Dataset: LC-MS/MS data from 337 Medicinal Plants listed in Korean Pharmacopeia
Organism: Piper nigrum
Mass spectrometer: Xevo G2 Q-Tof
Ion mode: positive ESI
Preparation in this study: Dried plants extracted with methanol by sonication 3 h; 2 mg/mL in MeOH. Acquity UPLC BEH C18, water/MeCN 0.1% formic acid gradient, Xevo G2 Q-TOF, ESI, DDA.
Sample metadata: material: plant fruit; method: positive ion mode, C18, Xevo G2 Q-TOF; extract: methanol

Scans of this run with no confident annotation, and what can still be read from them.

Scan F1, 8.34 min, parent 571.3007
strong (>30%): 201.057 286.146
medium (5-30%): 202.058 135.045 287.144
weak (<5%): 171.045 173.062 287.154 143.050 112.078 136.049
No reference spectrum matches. Formula candidates: C29H44N2NaO8+ 0.10.

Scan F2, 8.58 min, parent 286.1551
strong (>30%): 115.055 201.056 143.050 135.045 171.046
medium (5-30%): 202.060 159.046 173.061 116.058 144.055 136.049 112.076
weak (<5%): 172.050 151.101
Best ion formula, uncertain: C16H20N3O2+.
Peak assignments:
112.076 = C6H10NO+
115.055 = C9H7+
135.045 = C8H7O2+
143.050 = C10H7O+
159.046 = C10H7O2+
171.046 = C11H7O2+
173.061 = C11H9O2+

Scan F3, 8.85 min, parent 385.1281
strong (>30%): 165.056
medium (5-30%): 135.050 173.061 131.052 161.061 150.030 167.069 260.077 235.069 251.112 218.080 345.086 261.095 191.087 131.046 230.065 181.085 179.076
Ion C21H21O7+, likely [M+H]+ of C21H20O7; structure open.
Peak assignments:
161.061 = C10H9O2+
165.056 = C9H9O3+
173.061 = C11H9O2+
191.087 = C15H11+
261.095 = C18H13O2+
Structure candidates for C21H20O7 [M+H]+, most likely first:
0.38 COc1cc(CC2C(=O)OCC2Cc2ccc3c(c2)OCO3)cc2c1OCO2
0.12 Demethoxyexcelsin, COc1cc(C2OCC3C(c4ccc5c(c4)OCO5)OCC23)cc2c1OCO2
0.07 COc1ccc(C(=O)C2COC(=O)C2Cc2ccc3c(c2)OCO3)cc1OC
0.43 not listed

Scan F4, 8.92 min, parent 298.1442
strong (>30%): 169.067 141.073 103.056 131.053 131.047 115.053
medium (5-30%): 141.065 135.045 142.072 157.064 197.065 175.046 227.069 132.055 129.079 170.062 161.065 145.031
Best ion formula, uncertain: C18H20NO3+. Much of the strong signal is not assigned to this ion.

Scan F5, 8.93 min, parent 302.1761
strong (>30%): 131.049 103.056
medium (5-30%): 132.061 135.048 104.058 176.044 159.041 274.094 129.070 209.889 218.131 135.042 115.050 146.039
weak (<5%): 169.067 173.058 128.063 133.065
Best ion formula, uncertain: C18H24NO3+.
Peak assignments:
103.056 = C8H7+
129.070 = C10H9+
131.049 = C9H7O+
169.067 = C12H9O+

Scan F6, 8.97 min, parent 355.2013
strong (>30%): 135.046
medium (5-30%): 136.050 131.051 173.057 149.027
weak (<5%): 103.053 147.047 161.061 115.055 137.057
Best ion formula, uncertain: C21H27N2O3+.
Peak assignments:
131.051 = C9H7O+
135.046 = C8H7O2+

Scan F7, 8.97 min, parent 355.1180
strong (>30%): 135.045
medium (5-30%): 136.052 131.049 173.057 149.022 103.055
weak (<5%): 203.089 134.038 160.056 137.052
Tentatively Sesamin, c1cc2c(cc1C1OCC3C(c4ccc5c(c4)OCO5)OCC13)OCO2 or a related isomer (C20H18O6, [M+H]+).
Peak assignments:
103.055 = C8H7+
131.049 = C9H7O+
135.045 = C8H7O2+
Structure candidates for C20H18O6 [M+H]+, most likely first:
0.20 Hinokinin, O=C1OCC(Cc2ccc3c(c2)OCO3)C1Cc1ccc2c(c1)OCO2
0.18 Sesamin, c1cc2c(cc1C1OCC3C(c4ccc5c(c4)OCO5)OCC13)OCO2
0.05 c1cc2c(cc1C1OCC3(c4ccc5c(c4)OCO5)COCC13)OCO2
0.04 4,5-bis(1,3-benzodioxol-5-ylmethyl)oxolan-3-one, O=C1COC(Cc2ccc3c(c2)OCO3)C1Cc1ccc2c(c1)OCO2
0.04 c1cc2c(c(C3OCC4C(c5cccc6c5OCO6)OCC34)c1)OCO2
0.49 not listed

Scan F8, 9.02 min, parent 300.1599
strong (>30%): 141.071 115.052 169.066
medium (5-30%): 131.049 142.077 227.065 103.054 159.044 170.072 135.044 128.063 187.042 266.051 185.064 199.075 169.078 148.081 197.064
Best ion formula, uncertain: C18H22NO3+.
Peak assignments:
103.054 = C8H7+
131.049 = C9H7O+
135.044 = C8H7O2+
141.071 = C11H9+
159.044 = C10H7O2+
169.066 = C12H9O+
187.042 = C11H7O3+
199.075 = C13H11O2+

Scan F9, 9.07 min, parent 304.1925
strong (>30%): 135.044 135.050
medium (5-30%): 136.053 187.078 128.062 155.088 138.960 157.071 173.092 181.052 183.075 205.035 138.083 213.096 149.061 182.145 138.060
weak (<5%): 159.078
Best ion formula, uncertain: C18H26NO3+.
Peak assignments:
135.044 = C8H7O2+
149.061 = C9H9O2+
155.088 = C12H11+
187.078 = C12H11O2+

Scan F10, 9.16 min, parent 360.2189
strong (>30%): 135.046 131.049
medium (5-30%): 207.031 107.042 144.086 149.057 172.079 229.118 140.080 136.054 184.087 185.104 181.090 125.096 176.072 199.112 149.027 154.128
Best ion formula, uncertain: C21H30NO4+.
Peak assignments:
125.096 = C8H13O+
131.049 = C9H7O+
135.046 = C8H7O2+
176.072 = C10H10NO2+
199.112 = C14H15O+

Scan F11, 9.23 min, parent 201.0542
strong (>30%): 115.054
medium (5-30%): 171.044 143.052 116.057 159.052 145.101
Best ion formula, uncertain: C12H9O3+. This spectrum alone may not be enough to confirm it.
Peak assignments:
115.054 = C9H7+ loss of C3H2O3
171.044 = C11H7O2+ loss of CH2O
Structure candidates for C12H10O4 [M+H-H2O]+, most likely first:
0.30 Piperic Acid, O=C(O)C=CC=Cc1ccc2c(c1)OCO2
0.70 not listed

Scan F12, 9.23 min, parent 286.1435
strong (>30%): 135.044 115.055 143.051 201.060 201.051
medium (5-30%): 171.041 143.043 171.049 202.057 173.059 151.096 144.052 173.066 136.046 172.046 103.051
weak (<5%): 116.055 112.014
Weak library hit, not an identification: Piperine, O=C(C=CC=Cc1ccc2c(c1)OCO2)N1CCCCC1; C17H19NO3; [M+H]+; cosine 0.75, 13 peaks. Formula candidates: C17H20NO3+ 0.76. Top candidate: [M+H]+ of C17H19NO3. Under C17H20NO3+: main product ions: 143.051 C10H7O+, 135.044 C8H7O2+, 115.055 C9H7+.

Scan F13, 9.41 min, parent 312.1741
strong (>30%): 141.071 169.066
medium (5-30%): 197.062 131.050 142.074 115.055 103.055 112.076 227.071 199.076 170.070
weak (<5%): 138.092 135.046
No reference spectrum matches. Formula candidates: C15H26N3O2S+ 0.21. By mass alone: 141.071 C11H9+.

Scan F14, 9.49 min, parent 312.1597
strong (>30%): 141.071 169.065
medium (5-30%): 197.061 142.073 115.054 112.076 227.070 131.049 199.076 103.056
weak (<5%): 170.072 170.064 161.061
Tentatively Piperettine, O=C(C=CC=CC=Cc1ccc2c(c1)OCO2)N1CCCCC1 or a related isomer (C19H21NO3, [M+H]+). Class: Benzodioxoles.
Peak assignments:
103.056 = C8H7+
112.076 = C6H10NO+
115.054 = C9H7+
131.049 = C9H7O+
141.071 = C11H9+
169.065 = C12H9O+
197.061 = C13H9O2+
199.076 = C13H11O2+
227.070 = C14H11O3+ loss of C5H11N
Structure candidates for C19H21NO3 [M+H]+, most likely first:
0.41 Piperettine, O=C(C=CC=CC=Cc1ccc2c(c1)OCO2)N1CCCCC1
0.59 not listed

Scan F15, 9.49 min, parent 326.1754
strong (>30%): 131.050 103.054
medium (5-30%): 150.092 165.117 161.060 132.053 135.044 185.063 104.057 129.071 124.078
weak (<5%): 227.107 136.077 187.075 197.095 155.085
Tentatively O=C(C=CC=CCCC=Cc1ccc2c(c1)OCO2)N1CCCC1 (C20H23NO3, [M+H]+). Class: Benzodioxoles.
Peak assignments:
103.054 = C8H7+
129.071 = C10H9+
131.050 = C9H7O+
135.044 = C8H7O2+
136.077 = C8H10NO+
150.092 = C9H12NO+
161.060 = C10H9O2+
187.075 = C12H11O2+
227.107 = C15H15O2+ loss of C5H9NO
Structure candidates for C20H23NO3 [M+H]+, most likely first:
0.60 O=C(C=CC=CCCC=Cc1ccc2c(c1)OCO2)N1CCCC1
0.40 not listed

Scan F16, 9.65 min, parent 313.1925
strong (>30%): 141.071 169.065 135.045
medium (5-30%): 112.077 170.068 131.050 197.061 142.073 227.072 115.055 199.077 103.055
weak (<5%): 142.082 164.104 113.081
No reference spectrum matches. Formula candidates: C19H25N2O2+ 0.14. By mass alone: 141.071 C11H9+, 103.055 C8H7+.

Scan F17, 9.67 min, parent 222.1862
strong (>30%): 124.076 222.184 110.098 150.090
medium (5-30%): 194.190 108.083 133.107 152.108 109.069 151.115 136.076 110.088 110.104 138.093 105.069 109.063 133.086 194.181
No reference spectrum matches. Formula: undetermined. By mass alone: 138.093 C8H12NO+, 110.098 C7H12N+, 108.083 C7H10N+.

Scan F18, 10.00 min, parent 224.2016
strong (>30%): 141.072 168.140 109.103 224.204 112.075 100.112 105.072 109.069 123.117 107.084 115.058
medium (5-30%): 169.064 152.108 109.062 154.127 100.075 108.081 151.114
Ion formula C14H26NO+; adduct and structure open.

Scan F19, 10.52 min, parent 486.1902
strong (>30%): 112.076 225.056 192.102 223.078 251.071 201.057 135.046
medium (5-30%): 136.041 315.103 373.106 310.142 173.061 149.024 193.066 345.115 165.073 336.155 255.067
Ion C29H28NO6+, likely [M+H]+ of C29H27NO6; structure open.
Peak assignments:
112.076 = C6H10NO+
135.046 = C8H7O2+
136.041 = C7H6NO2+
149.024 = C8H5O3+
173.061 = C11H9O2+
192.102 = C11H14NO2+
193.066 = C14H9O+
201.057 = C12H9O3+
223.078 = C15H11O2+
225.056 = C14H9O3+
251.071 = C16H11O3+
255.067 = C15H11O4+
315.103 = C21H15O3+
345.115 = C22H17O4+
373.106 = C23H17O5+

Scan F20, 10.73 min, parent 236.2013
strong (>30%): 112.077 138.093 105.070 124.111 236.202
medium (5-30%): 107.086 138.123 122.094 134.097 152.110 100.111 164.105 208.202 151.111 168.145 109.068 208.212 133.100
Probably FA 10:2 amide of piperidine, C15H25NO, as [M+H]+.
Peak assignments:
105.070 = C8H9+
107.086 = C8H11+
112.077 = C6H10NO+
134.097 = C9H12N+
138.093 = C8H12NO+ loss of C7H14
151.111 = C10H15O+ loss of C5H11N
236.202 = precursor

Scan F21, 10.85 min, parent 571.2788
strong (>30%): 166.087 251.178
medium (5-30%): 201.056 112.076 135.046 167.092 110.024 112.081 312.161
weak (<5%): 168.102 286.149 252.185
Ion C34H39N2O6+, likely [M+H]+ of C34H38N2O6; structure open. Class: Benzodioxoles.
Peak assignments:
110.024 = C5H4NO2+
112.076 = C6H10NO+
135.046 = C8H7O2+
166.087 = C9H12NO2+
168.102 = C9H14NO2+
201.056 = C12H9O3+
251.178 = C14H23N2O2+
312.161 = C19H22NO3+
Structure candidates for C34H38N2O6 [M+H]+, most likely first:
0.18 O=C(C1C(C=Cc2ccc3c(c2)OCO3)C(C=Cc2ccc3c(c2)OCO3)C1C(=O)N1CCCCC1)N1CCCCC1
0.05 O=C(C1C(C=CC=Cc2ccc3c(c2)OCO3)C(c2ccc3c(c2)OCO3)C1C(=O)N1CCCCC1)N1CCCCC1 (in silico)
0.77 not listed

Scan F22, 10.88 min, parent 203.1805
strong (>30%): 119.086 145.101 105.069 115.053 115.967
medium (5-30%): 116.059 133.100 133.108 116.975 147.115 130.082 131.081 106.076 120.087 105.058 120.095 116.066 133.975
Best ion formula, uncertain: C15H23+. Much of the strong signal is not assigned to this ion.

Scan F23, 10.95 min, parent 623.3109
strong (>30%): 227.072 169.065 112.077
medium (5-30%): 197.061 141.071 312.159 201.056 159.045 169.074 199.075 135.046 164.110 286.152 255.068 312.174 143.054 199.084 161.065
Ion C38H43N2O6+, likely [M+H]+ of C38H42N2O6; structure open. Class: Benzodioxoles.
Peak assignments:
112.077 = C6H10NO+
135.046 = C8H7O2+
141.071 = C11H9+
159.045 = C10H7O2+
169.065 = C12H9O+
197.061 = C13H9O2+
199.075 = C13H11O2+
201.056 = C12H9O3+
227.072 = C14H11O3+
255.068 = C15H11O4+
Structure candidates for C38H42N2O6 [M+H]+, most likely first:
0.44 O=C(C1C(C=CC=Cc2ccc3c(c2)OCO3)C(C=CC=Cc2ccc3c(c2)OCO3)C1C(=O)N1CCCCC1)N1CCCCC1
0.05 O=C(C1C(C=CCCc2ccc3c(c2)OCO3)C(C=CC=Cc2ccc3c(c2)OCO3)C1C(=O)N1CCCCC1)N1CC=CCC1 (in silico)
0.51 not listed

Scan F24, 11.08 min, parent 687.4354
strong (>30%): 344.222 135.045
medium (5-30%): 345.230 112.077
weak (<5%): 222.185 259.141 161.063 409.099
Best ion formula, uncertain: C42H59N2O6+. Class: Benzodioxoles.
Peak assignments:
112.077 = C6H10NO+
135.045 = C8H7O2+
222.185 = C14H24NO+
345.230 = C18H33O6+

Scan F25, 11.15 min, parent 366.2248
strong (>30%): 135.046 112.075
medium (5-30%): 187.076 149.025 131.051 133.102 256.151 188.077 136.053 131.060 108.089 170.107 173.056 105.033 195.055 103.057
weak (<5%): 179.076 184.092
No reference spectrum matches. Formula: undetermined. By mass alone: 133.102 C10H13+.
